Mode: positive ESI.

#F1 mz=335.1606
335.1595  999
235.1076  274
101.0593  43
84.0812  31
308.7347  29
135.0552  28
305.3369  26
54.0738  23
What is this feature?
Ion C17H23N2O5+, likely [M+H]+ of C17H22N2O5; structure open. A better scan would help confirm this. Confidence 0.73. RT = 2.4 min.
Assigned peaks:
- 84.0812 = C5H10N+
- 101.0593 = C5H9O2+
- 135.0552 = C7H7N2O+
- 235.1076 = C12H15N2O3+
- 335.1595 = C17H23N2O5+ (precursor)

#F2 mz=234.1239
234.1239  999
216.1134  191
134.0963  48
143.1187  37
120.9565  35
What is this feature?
Ion C12H16N3O2+, likely [M+H]+ of C12H15N3O2; structure open. Confidence 0.88. RT = 2.3 min.
Assigned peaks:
- 134.0963 = C9H12N+
- 216.1134 = C12H14N3O+ loss of H2O
- 234.1239 = C12H16N3O2+ (precursor)

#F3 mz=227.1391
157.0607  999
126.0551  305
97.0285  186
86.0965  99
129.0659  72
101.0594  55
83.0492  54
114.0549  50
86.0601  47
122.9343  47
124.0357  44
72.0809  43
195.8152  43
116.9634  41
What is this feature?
[M+H]+ of C11H18N2O3; best candidate, uncertain: pentobarbital, CCCC(C)C1(CC)C(=O)NC(=O)NC1=O. Confidence 0.61. RT = 2.3 min.
Structure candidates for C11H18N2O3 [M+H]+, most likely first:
- pentobarbital, CCCC(C)C1(CC)C(=O)NC(=O)NC1=O (61%)
- Amobarbital, CCC1(CCC(C)C)C(=O)N=C(O)NC1=O (14%)
- 5-ethyl-5-pentan-3-yl-1,3-diazinane-2,4,6-trione, CCC(CC)C1(CC)C(=O)NC(=O)NC1=O (8%)
- something else (17%)
Assigned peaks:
- 72.0809 = C4H10N+
- 83.0492 = C5H7O+
- 86.0601 = C4H8NO+
- 86.0965 = C5H12N+
- 97.0285 = C5H5O2+
- 101.0594 = C5H9O2+
- 114.0549 = C5H8NO2+
- 126.0551 = C6H8NO2+
- 129.0659 = C5H9N2O2+ loss of C6H10O
- 157.0607 = C6H9N2O3+ loss of C5H10

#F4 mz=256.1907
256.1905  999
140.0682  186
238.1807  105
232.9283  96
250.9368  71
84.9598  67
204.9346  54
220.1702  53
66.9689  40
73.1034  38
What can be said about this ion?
Tentative composition C14H26NO3+. A better scan would help confirm this. RT = 2.2 min

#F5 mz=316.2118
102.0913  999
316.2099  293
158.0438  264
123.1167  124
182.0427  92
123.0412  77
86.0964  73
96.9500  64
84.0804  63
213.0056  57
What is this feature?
Ion C16H30NO5+, likely [M+H]+ of C16H29NO5; structure open. A better scan would help confirm this. Confidence 0.83. RT = 2.1 min.
Assigned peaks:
- 84.0804 = C5H10N+
- 86.0964 = C5H12N+
- 102.0913 = C5H12NO+
- 123.1167 = C9H15+
- 158.0438 = C6H8NO4+
- 316.2099 = C16H30NO5+ (precursor)

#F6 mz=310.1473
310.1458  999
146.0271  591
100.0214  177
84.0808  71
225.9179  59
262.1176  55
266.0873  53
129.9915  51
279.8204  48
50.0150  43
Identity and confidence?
Ion C16H24NO3S+, likely [M+H]+ of C16H23NO3S; structure open. A better scan would help confirm this. Confidence 0.74. RT = 1.9 min.
Structure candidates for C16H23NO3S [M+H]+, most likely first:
- CCC(C)(C)c1ccc(OCC2NC(C(=O)O)CS2)cc1 (19%)
- Cc1ccc(C(C)(C)C)c(OCC2NC(C(=O)O)CS2)c1 (6%)
- Cc1cc(C)c(C2SCC(=O)N2CCOCCO)c(C)c1 (3%)
- something else (72%)
Assigned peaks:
- 84.0808 = C5H10N+
- 100.0214 = C4H6NS+
- 146.0271 = C5H8NO2S+
- 310.1458 = C16H24NO3S+ (precursor)

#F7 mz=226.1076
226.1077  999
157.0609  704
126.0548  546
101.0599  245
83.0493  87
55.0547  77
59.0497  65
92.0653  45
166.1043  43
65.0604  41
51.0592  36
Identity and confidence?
Tentative composition C11H16NO4+. Confidence 0.63. RT = 1.8 min.
Structure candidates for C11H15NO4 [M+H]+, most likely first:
- 5-(3-hydroxy-2-methyl-4-oxo-1-pyridinyl)pentanoic acid, Cc1c(O)c(=O)ccn1CCCCC(=O)O (35%)
- something else (65%)
Assigned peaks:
- 55.0547 = C4H7+
- 59.0497 = C3H7O+
- 83.0493 = C5H7O+
- 101.0599 = C5H9O2+
- 126.0548 = C6H8NO2+
- 226.1077 = C11H16NO4+ (precursor)

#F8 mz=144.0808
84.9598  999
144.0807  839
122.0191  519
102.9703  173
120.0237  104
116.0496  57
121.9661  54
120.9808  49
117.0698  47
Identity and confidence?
Tentative composition C10H10N+. This spectrum alone may not be enough to confirm it. Some main peaks are unassigned, so the spectrum may be mixed. RT = 1.7 min

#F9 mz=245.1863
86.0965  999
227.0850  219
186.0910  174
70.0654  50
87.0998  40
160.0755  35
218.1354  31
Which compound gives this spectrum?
Ion C12H25N2O3+, likely [M+H]+ of C12H24N2O3; structure open. Class: Carboxylic acids and derivatives. A better scan would help confirm this. Confidence 0.70. RT = 2.3 min.
Structure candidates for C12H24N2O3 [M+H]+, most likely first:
- Leucylleucine, CC(C)CC(N)C(=O)NC(CC(C)C)C(=O)O (28%)
- H-Leu-Ile-OH, CCC(C)C(NC(=O)C(N)CC(C)C)C(=O)O (3%)
- something else (69%)
Assigned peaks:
- 70.0654 = C4H8N+
- 86.0965 = C5H12N+

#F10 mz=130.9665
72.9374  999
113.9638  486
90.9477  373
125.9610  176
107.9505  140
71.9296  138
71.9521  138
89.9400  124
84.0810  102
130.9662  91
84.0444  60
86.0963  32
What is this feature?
Reads as inorganic or metal-containing ion. Confidence 0.80. RT = 2.1 min

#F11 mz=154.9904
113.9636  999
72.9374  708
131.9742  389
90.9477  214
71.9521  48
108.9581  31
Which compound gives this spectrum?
Reads as inorganic or metal-containing ion. Confidence 0.80. RT = 2.4 min

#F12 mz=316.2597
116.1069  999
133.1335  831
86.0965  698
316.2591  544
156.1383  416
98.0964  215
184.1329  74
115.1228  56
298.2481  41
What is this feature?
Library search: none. Tentative formulas, best first: C16H34N3O3+ (90% of fragment height). If right, neutral C16H33N3O3, [M+H]+. Assuming C16H34N3O3+: fragments: 298.2481 C16H32N3O2+, 184.1329 C10H18NO2+, 156.1383 C9H18NO+, 133.1335 C6H17N2O+, 116.1069 C6H14NO+, 115.1228 C6H15N2+, 98.0964 C6H12N+, 86.0965 C5H12N+. RT = 2.3 min

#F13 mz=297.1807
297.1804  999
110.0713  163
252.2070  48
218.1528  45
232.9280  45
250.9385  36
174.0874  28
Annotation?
Reads as inorganic or metal-containing ion. A better scan would help confirm this. Confidence 0.77. RT = 2.5 min

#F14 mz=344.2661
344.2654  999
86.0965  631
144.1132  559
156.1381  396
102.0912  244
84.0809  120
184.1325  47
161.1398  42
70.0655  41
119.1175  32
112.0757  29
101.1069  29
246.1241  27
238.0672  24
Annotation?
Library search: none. Tentative formulas, best first: C16H34N5O3+ (93% of fragment height). Low-mass fragments fit 161.1398 C6H17N4O+, 86.0965 C5H12N+, 84.0809 C5H10N+, 70.0655 C4H8N+. Often a marker: 86.0965 (leucine or isoleucine immonium), 84.0809 (lysine or pipecolate immonium); isomers are possible. RT = 2.5 min

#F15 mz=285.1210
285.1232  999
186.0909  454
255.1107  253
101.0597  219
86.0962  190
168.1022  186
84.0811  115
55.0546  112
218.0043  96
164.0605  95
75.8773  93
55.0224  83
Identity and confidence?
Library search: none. Formula: undetermined. Mass differences fit CH2O to 255.1107. Low-mass fragments fit 101.0597 C5H9O2+, 86.0962 C5H12N+, 84.0811 C5H10N+, 55.0546 C4H7+. Often a marker: 86.0962 (leucine or isoleucine immonium), 84.0811 (lysine or pipecolate immonium); isomers are possible. RT = 2.3 min

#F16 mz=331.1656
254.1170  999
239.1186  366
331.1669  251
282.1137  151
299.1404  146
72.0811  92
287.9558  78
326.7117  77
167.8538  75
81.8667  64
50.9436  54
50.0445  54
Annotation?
Tentative composition C18H23N2O4+. Confidence 0.62. RT = 2.4 min.
Assigned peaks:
- 72.0811 = C4H10N+
- 239.1186 = C15H15N2O+ loss of C3H8O3
- 254.1170 = C16H16NO2+ loss of C2H7NO2
- 282.1137 = C17H16NO3+ loss of CH7NO
- 299.1404 = C17H19N2O3+ loss of CH4O
- 331.1669 = C18H23N2O4+ (precursor)

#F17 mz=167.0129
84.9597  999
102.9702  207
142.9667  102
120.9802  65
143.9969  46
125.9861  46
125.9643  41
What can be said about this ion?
Reads as inorganic or metal-containing ion. Confidence 0.80. RT = 2.2 min

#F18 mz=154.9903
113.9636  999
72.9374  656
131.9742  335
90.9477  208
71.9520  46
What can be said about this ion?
Reads as inorganic or metal-containing ion. Confidence 0.80. RT = 2.0 min

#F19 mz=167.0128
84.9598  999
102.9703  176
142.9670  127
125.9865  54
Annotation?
Reads as inorganic or metal-containing ion. Confidence 0.80. RT = 1.8 min

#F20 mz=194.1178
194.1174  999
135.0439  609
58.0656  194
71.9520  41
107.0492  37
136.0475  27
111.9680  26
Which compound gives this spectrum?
[M]+ of C11H16NO2; best candidate, uncertain: (4-carboxyphenyl)methyl-trimethylazanium, C[N+](C)(C)Cc1ccc(C(=O)O)cc1. Confidence 0.58. RT = 2.4 min.
Structure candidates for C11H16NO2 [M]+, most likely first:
- (4-carboxyphenyl)methyl-trimethylazanium, C[N+](C)(C)Cc1ccc(C(=O)O)cc1 (58%)
- (3-carboxyphenyl)methyl-trimethylazanium, C[N+](C)(C)Cc1cccc(C(=O)O)c1 (6%)
- something else (36%)
Assigned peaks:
- 58.0656 = C3H8N+
- 107.0492 = C7H7O+ loss of C4H9NO
- 135.0439 = C8H7O2+ loss of C3H9N
- 194.1174 = C11H16NO2+ (precursor)

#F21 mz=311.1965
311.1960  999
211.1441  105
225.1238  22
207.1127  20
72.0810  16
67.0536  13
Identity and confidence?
Ion C16H27N2O4+, likely [M+H]+ of C16H26N2O4; structure open. Confidence 0.88. RT = 2.5 min.
Assigned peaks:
- 67.0536 = C5H7+
- 72.0810 = C4H10N+
- 207.1127 = C11H15N2O2+
- 211.1441 = C11H19N2O2+
- 225.1238 = C11H17N2O3+ loss of C5H10O
- 311.1960 = C16H27N2O4+ (precursor)

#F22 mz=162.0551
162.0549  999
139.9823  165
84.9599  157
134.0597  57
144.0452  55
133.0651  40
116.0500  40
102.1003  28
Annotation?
Tentative composition C9H8NO2+. RT = 2.1 min

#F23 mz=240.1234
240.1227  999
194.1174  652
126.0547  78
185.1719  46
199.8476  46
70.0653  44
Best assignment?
Tentative composition C12H18NO4+. Class: Carboxylic acids and derivatives. Confidence 0.50. RT = 2.4 min.
Structure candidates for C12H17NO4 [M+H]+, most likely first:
- CCC(C(=O)O)N1C(=O)C2CCCCC2C1=O (35%)
- something else (65%)
Assigned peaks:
- 70.0653 = C4H8N+
- 126.0547 = C6H8NO2+
- 194.1174 = C11H16NO2+ loss of CH2O2
- 240.1227 = C12H18NO4+ (precursor)

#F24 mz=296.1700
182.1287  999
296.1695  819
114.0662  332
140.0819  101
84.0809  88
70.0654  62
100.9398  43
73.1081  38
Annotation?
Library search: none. Formula: undetermined. Low-mass fragments fit 84.0809 C5H10N+, 70.0654 C4H8N+. RT = 2.3 min

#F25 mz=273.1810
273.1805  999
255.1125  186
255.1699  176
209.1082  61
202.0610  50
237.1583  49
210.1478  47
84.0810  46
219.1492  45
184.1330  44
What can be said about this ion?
Tentative composition C13H25N2O4+. A better scan would help confirm this. Confidence 0.69. RT = 2.4 min.
Assigned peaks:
- 84.0810 = C5H10N+
- 184.1330 = C10H18NO2+ loss of C3H7NO2
- 210.1478 = C12H20NO2+ loss of CH5NO2
- 219.1492 = C13H19N2O+ loss of 3 H2O
- 255.1699 = C13H23N2O3+ loss of H2O
- 273.1805 = C13H25N2O4+ (precursor)

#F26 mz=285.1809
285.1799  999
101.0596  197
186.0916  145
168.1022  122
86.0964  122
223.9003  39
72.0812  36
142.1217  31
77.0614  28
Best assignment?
Ion C14H25N2O4+, likely [M+H]+ of C14H24N2O4; structure open. A better scan would help confirm this. Confidence 0.78. RT = 2.3 min.
Assigned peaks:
- 72.0812 = C4H10N+
- 86.0964 = C5H12N+
- 101.0596 = C5H9O2+
- 142.1217 = C8H16NO+
- 168.1022 = C9H14NO2+
- 186.0916 = C12H12NO+ loss of C2H13NO3
- 285.1799 = C14H25N2O4+ (precursor)

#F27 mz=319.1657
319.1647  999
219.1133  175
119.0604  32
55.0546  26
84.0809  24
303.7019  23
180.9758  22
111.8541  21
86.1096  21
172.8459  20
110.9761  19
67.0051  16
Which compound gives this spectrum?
Tentative composition C17H23N2O4+. A better scan would help confirm this. Confidence 0.60. RT = 2.4 min.
Assigned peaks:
- 55.0546 = C4H7+
- 84.0809 = C5H10N+
- 119.0604 = C7H7N2+
- 219.1133 = C12H15N2O2+
- 319.1647 = C17H23N2O4+ (precursor)

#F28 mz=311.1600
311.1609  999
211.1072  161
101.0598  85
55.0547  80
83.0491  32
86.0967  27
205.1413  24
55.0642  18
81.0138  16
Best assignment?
Tentative composition C15H23N2O5+. A better scan would help confirm this. Confidence 0.70. RT = 2.3 min.
Assigned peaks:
- 55.0547 = C4H7+
- 83.0491 = C5H7O+
- 86.0967 = C5H12N+
- 101.0598 = C5H9O2+
- 211.1072 = C10H15N2O3+
- 311.1609 = C15H23N2O5+ (precursor)

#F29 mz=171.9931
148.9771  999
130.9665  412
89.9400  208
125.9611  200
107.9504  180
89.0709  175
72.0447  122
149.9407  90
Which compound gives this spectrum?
Reads as inorganic or metal-containing ion. Confidence 0.80. RT = 1.9 min

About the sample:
Organism: Rattus norvegicus
Instrument: Q Exactive
Sample metadata: material: cecum; method: C18 reverse phase, positive mode, Q Exactive; extract: 50% MeOH; setting: site MI
Title: CMI - SEED - Cecum Metabolomics
